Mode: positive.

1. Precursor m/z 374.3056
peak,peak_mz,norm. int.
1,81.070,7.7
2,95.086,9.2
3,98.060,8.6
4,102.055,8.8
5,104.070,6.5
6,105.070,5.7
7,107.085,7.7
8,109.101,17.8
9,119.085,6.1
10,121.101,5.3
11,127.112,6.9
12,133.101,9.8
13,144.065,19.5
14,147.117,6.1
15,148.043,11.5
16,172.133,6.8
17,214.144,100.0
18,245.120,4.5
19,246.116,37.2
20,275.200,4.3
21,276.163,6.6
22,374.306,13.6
Tentative composition C24H40NO2+. A better scan would help confirm this. Much of the strong signal is not assigned to this ion. RT = 9.5 min

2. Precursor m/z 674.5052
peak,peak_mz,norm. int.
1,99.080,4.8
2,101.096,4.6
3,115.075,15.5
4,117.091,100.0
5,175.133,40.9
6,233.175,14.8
[M+NH4]+ of C33H68O12, probably PPG (11), CC(O)COC(C)COC(C)COC(C)COC(C)COC(C)COC(C)COC(C)COC(C)COC(C)COC(C)CO. Class: Organooxygen compounds. RT = 9.6 min.
Ranked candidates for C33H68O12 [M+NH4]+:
PPG (11), CC(O)COC(C)COC(C)COC(C)COC(C)COC(C)COC(C)COC(C)COC(C)COC(C)COC(C)CO 0.71
other 0.29
Fragment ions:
99.080 = C6H11O+
101.096 = C6H13O+
115.075 = C6H11O2+
117.091 = C6H13O2+
175.133 = C9H19O3+
233.175 = C12H25O4+

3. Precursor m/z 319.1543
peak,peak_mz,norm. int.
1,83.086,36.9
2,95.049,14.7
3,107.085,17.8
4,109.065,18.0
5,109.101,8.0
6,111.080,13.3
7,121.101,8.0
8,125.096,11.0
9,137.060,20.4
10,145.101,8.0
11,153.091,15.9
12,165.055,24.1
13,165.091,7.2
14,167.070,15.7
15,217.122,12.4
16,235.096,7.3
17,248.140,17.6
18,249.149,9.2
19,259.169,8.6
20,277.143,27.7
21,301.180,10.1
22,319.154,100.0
C18H23O5+; most likely C18H22O5 as [M+H]+. No structure assigned. RT = 9.6 min.
Fragment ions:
83.086 = C6H11+
95.049 = C6H7O+
107.085 = C8H11+
109.065 = C7H9O+
109.101 = C8H13+
111.080 = C7H11O+
121.101 = C9H13+
125.096 = C8H13O+
137.060 = C8H9O2+
145.101 = C11H13+
153.091 = C9H13O2+
165.055 = C9H9O3+
165.091 = C10H13O2+
167.070 = C9H11O3+
217.122 = C14H17O2+
235.096 = C13H15O4+ loss of C5H8O
248.140 = C15H20O3+•
249.149 = C15H21O3+ loss of C3H2O2
277.143 = C16H21O4+ loss of C2H2O
319.154 = C18H23O5+ precursor

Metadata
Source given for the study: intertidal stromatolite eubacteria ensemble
Acquired on: Q Exactive
Sample metadata: method: C18 reverse phase, positive ESI, Q Exactive; setting: marine water; site: S9; material: pool water (dissolved organic matter)
Dataset: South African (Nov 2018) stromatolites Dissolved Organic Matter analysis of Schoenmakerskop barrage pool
